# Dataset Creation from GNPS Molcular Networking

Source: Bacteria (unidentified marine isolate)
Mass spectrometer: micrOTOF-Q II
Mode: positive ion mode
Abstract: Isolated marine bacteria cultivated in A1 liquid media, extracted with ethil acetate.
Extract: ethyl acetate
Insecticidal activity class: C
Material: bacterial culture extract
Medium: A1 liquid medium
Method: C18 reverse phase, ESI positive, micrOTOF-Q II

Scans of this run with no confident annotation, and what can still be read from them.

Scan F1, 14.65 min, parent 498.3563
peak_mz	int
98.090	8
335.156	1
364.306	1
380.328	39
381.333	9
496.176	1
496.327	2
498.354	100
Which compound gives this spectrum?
Formula candidates: C31H48NO4+, score 0.32.

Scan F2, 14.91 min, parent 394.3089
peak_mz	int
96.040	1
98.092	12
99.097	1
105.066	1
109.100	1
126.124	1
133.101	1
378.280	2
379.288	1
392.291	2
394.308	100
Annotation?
Likely formula C27H39NO ([M+H]+, ion C27H40NO+).

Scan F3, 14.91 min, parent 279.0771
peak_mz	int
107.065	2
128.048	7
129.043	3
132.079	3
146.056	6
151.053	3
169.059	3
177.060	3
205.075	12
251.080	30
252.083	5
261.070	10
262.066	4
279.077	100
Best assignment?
Tentative composition C16H11N2O3+. Estimated probability 0.63.
Peak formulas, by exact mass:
279.077 = C16H11N2O3+ (precursor)
251.080 = C15H11N2O2+
205.075 = C14H9N2+
151.053 = C12H7+
129.043 = C8H5N2+
128.048 = C9H6N+

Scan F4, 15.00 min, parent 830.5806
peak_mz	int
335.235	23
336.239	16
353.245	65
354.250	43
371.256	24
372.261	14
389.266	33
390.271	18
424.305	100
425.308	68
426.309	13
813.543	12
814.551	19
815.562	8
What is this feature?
[2M+NH4]+ of C24H38O5; a weak lead is 3-alpha-7-beta-12-keto, CC(CCC(=O)O)C1CCC2C3C(O)CC4CC(O)CCC4(C)C3CC(=O)C12C or something close to it. This ion alone may not settle the call. Estimated probability 0.62.
Peak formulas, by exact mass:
814.551 = C48H78O10+•
813.543 = C48H77O10+
425.308 = C21H45O8+
424.305 = C24H42NO5+
389.266 = C24H37O4+
372.261 = C24H36O3+•
371.256 = C24H35O3+
353.245 = C24H33O2+
336.239 = C16H34NO6+
335.235 = C24H31O+

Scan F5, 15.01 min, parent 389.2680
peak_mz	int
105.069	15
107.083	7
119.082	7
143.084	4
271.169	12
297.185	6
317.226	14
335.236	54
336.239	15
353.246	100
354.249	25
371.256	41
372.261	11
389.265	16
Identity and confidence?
Likely formula C24H36O4 ([M+H]+, ion C24H37O4+). Likely class: Steroids and steroid derivatives. Estimated probability 0.79.
Peak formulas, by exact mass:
389.265 = C24H37O4+ (precursor)
371.256 = C24H35O3+
353.246 = C24H33O2+
335.236 = C24H31O+
317.226 = C24H29+
271.169 = C18H23O2+
143.084 = C11H11+
105.069 = C8H9+

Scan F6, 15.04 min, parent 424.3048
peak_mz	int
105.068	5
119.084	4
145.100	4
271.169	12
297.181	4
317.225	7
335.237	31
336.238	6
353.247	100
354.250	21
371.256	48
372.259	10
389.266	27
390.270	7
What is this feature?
[M+NH4]+ of C24H38O5; probably 7-Ketodeoxycholic acid, CC(CCC(=O)O)C1CCC2C3C(=O)CC4CC(O)CCC4(C)C3CC(O)C12C or a near isomer. Likely class: Steroids and steroid derivatives. Estimated probability 0.85.
Ranked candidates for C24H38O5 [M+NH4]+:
7-Ketodeoxycholic acid, CC(CCC(=O)O)C1CCC2C3C(=O)CC4CC(O)CCC4(C)C3CC(O)C12C: 47%
other: 53%
Peak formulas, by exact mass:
389.266 = C24H37O4+
371.256 = C24H35O3+
353.247 = C24H33O2+
335.237 = C24H31O+
145.100 = C11H13+

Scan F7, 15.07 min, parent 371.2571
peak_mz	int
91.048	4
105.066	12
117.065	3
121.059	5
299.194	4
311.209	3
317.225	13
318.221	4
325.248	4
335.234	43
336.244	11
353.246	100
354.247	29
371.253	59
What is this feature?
Precursor loses H2O to 353.246, 2 H2O to 335.234, 3 H2O to 317.225. Formula candidates: C24H35O3+, score 0.93. Under C24H35O3+: fragments: 353.246 C24H33O2+, 335.234 C24H31O+, 317.225 C24H29+.

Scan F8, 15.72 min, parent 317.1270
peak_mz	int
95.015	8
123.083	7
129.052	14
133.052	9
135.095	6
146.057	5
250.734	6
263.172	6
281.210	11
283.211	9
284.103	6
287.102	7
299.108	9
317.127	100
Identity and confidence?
Not annotated.

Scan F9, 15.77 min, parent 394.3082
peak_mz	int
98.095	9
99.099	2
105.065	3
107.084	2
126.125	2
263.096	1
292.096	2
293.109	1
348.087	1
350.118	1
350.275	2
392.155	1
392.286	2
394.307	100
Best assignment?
Small ions: 105.065 C3H9N2O2+, 98.095 C6H12N+.

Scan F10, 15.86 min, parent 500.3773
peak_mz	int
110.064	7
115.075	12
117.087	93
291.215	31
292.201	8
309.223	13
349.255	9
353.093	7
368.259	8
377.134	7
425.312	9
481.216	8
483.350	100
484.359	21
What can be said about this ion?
Precursor loses NH3 to 483.350.

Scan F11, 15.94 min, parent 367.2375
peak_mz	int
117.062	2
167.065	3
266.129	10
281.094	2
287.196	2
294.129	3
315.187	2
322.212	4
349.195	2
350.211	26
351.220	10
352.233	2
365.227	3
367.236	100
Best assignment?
Tentative composition C23H31N2O2+. Estimated probability 0.84.
Peak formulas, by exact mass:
367.236 = C23H31N2O2+ (precursor)
351.220 = C23H29NO2+•
350.211 = C23H28NO2+
266.129 = C18H18O2+•

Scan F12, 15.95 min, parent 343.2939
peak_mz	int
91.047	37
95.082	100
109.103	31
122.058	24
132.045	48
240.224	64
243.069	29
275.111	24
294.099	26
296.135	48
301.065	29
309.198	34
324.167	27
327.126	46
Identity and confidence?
Tentative composition C19H39N2O3+. A better scan would help confirm this. Some main peaks are unassigned, so the spectrum may be mixed.

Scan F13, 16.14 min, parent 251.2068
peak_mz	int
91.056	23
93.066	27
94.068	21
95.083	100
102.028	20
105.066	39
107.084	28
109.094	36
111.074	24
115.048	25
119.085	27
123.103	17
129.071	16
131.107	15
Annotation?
No annotation.

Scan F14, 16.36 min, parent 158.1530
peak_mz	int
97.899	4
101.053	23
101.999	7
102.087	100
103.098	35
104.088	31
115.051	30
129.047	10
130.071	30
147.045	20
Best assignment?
Tentative composition C9H20NO+. A better scan would help confirm this. Some main peaks are unassigned, so the spectrum may be mixed.

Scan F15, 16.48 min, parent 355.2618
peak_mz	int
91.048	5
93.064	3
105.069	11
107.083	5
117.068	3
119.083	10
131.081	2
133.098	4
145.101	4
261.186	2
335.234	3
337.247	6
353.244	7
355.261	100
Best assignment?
The ion is C24H35O2+. Possibly formed in the source.

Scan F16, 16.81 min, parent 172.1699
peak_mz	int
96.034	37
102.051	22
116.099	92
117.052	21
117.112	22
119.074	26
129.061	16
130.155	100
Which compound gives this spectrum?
Tentative composition C10H22NO+. Some main peaks are unassigned, so the spectrum may be mixed.

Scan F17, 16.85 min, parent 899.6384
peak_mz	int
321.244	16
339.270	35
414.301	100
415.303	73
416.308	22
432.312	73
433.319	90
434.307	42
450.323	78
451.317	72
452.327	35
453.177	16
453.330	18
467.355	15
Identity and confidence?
The ion is C52H87N2O10+. A better scan would help confirm this. Estimated probability 0.97.
Peak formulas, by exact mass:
467.355 = C24H51O8+
453.330 = C25H45N2O5+
453.177 = C28H25N2O4+
434.307 = C22H44NO7+
433.319 = C29H41N2O+
415.303 = C23H43O6+
321.244 = C23H31N+•

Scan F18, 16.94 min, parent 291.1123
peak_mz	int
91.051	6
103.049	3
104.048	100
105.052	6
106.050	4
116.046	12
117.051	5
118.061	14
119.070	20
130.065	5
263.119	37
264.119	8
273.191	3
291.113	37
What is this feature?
Tentative composition C18H15N2O2+. Estimated probability 0.63.
Peak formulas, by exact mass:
291.113 = C18H15N2O2+ (precursor)
130.065 = C9H8N+
104.048 = C7H6N+
91.051 = C2H7N2O2+

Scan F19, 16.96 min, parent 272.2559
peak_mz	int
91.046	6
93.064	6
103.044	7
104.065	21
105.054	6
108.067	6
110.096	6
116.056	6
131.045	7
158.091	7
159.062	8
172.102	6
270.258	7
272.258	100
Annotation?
No confident match or formula.

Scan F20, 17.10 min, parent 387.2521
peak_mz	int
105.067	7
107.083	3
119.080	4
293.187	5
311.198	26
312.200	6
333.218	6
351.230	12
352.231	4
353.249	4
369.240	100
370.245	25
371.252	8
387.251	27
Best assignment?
The ion is C24H35O4+. A better scan would help confirm this. Estimated probability 0.93.
Peak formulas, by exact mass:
387.251 = C24H35O4+ (precursor)
369.240 = C24H33O3+
351.230 = C24H31O2+
333.218 = C24H29O+
311.198 = C21H27O2+
293.187 = C21H25O+

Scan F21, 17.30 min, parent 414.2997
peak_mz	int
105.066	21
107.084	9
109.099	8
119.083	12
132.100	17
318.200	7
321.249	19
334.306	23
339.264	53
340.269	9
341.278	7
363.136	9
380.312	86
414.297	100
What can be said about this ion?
Tentative composition C26H40NO3+. Possibly formed in the source.

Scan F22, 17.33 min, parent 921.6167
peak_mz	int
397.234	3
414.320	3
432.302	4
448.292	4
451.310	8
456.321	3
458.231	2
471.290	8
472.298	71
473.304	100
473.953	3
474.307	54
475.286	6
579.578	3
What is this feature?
Tentative composition C52H86N2NaO10+. Estimated probability 0.89.
Ranked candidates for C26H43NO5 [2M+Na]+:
Glycoursodeoxycholic acid, CC(CCC(=O)NCC(=O)O)C1CCC2C3C(O)CC4CC(O)CCC4(C)C3CCC12C: 25%
glycodeoxycholic acid, CC(CCC(=O)NCC(=O)O)C1CCC2C3CCC4CC(O)CCC4(C)C3CC(O)C12C: 6%
other: 69%

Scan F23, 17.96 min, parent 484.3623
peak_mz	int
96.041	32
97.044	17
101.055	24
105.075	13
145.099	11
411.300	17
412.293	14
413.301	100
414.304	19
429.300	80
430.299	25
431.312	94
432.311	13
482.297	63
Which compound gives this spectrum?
[M+NH4]+ of C27H46O6; a weak lead is CC(CCC(O)C(C)C(=O)O)C1CCC2C3C(O)CC4CC(O)CCC4(C)C3CC(O)C12C or something close to it.

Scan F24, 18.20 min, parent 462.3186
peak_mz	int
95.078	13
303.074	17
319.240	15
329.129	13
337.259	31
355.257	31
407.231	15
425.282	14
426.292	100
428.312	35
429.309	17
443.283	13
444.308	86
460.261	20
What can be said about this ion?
Tentative composition C27H44NO5+. A better scan would help confirm this.

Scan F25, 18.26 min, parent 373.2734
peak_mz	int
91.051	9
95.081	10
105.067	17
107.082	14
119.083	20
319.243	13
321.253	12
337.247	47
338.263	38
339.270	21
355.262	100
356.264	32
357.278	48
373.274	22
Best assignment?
Tentative composition C24H37O3+. Possibly formed in the source.

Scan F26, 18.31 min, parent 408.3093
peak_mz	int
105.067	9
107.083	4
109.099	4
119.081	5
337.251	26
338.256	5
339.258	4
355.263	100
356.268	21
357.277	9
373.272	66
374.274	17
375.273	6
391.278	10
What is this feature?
Likely formula C24H38O4 ([M+NH4]+, ion C24H42NO4+). Likely class: Steroids and steroid derivatives. Estimated probability 0.99.
Ranked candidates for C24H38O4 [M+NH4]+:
3a,7k-chenodeoxy-cholic-acid, CC(CCC(=O)O)C1CCC2C3C(=O)CC4CC(O)CCC4(C)C3CCC12C: 30%
12alpha-hydroxy-3-oxo-5beta-cholan-24-oate, CC(CCC(=O)O)C1CCC2C3CCC4CC(=O)CCC4(C)C3CC(O)C12C: 17%
CC(CCC(=O)O)C1CCC2C3CC(=O)C4CC(O)CCC4(C)C3CCC12C: 5%
other: 48%
Peak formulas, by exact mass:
373.272 = C24H37O3+
355.263 = C24H35O2+
337.251 = C24H33O+

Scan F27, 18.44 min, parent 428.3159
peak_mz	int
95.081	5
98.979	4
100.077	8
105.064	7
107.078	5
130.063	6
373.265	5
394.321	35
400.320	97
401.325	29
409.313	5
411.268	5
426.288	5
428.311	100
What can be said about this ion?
Tentative composition C27H42NO3+. Estimated probability 0.83.
Peak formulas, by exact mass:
428.311 = C27H42NO3+ (precursor)
400.320 = C26H42NO2+

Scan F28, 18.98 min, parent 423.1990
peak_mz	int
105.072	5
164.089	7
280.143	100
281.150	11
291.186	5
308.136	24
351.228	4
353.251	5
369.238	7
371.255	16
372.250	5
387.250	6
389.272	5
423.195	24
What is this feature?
Likely formula C23H26N4O4 ([M+H]+, ion C23H27N4O4+). A better scan would help confirm this. Estimated probability 0.75.
Ranked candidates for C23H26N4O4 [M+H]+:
CCC(C)C(NC(=O)c1cc2c(cn1)[nH]c1ccccc12)C(=O)N1CCCC1C(=O)O: 13%
CC(C)CC(NC(=O)c1cc2c(cn1)[nH]c1ccccc12)C(=O)N1CCCC1C(=O)O: 11%
other: 76%
Peak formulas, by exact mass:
308.136 = C18H18N3O2+
291.186 = C20H23N2+
280.143 = C17H18N3O+

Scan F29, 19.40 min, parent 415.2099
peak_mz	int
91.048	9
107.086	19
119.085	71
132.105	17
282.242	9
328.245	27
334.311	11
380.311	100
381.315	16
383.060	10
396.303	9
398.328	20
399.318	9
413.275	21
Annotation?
Tentative composition C24H31O6+. A better scan would help confirm this. Some main peaks are unassigned, so the spectrum may be mixed.
